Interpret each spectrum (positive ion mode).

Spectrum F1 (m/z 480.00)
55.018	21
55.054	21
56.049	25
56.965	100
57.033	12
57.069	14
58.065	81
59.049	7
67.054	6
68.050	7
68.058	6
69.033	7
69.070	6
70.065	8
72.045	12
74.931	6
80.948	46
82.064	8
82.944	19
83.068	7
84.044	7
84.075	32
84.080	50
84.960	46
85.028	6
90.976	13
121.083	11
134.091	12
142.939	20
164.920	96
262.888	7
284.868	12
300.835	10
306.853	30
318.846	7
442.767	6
Likely inorganic or metal-containing ion. This scan alone may not settle the call. Estimated probability 0.78. RT 1.3 min.

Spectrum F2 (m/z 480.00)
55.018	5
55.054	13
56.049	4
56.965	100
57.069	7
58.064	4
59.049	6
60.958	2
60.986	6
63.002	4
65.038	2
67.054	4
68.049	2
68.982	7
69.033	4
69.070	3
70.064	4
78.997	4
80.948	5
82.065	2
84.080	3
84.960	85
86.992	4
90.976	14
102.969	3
Likely inorganic or metal-containing ion. Estimated probability 0.80. RT 4.0 min.

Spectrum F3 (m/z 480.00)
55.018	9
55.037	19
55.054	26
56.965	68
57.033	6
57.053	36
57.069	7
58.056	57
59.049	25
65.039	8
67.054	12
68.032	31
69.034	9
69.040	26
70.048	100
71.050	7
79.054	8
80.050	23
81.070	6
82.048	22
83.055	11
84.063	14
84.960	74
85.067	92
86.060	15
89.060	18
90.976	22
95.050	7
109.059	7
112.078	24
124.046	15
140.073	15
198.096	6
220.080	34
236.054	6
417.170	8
Fragments with one fitting formula: 86.060 C4H8NO+, 81.070 C6H9+, 80.050 C5H6N+, 67.054 C5H7+, 65.039 C5H5+, 59.049 C3H7O+, 57.033 C3H5O+, 55.054 C4H7+, 55.018 C3H3O+. RT 5.2 min.

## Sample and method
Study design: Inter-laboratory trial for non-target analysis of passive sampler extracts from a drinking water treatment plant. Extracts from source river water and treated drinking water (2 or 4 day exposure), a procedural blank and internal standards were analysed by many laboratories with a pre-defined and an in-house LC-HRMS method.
Method: in-house method, reversed-phase LC-HRMS
Run type: blank
